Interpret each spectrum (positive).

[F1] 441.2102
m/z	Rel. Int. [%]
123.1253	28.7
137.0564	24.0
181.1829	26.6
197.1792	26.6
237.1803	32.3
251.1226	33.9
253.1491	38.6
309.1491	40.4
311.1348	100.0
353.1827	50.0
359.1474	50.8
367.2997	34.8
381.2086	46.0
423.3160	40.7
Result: The ion is C20H34NaO9+. A better scan would help confirm this. Retention time: 161 s.

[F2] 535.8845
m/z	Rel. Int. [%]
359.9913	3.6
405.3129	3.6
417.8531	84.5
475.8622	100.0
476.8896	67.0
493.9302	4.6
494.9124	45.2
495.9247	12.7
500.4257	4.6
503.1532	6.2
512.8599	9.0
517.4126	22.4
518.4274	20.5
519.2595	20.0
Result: Likely inorganic or metal-containing ion. A better scan would help confirm this. Confidence 0.78. Retention time: 1054 s.

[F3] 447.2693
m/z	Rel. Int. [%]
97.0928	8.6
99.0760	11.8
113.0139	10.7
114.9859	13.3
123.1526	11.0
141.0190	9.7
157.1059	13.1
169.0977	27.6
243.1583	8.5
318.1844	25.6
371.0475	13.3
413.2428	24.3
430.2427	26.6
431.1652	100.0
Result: Losses from the precursor: NH3 to 430.2427. By mass alone: 169.0977 C8H13N2O2+. Retention time: 189 s.

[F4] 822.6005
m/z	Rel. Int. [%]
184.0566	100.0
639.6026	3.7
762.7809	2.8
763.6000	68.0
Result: Ion formula probably C47H85NO8P+. Retention time: 1198 s.

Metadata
MS platform: LTQ Velos ETD
Sample: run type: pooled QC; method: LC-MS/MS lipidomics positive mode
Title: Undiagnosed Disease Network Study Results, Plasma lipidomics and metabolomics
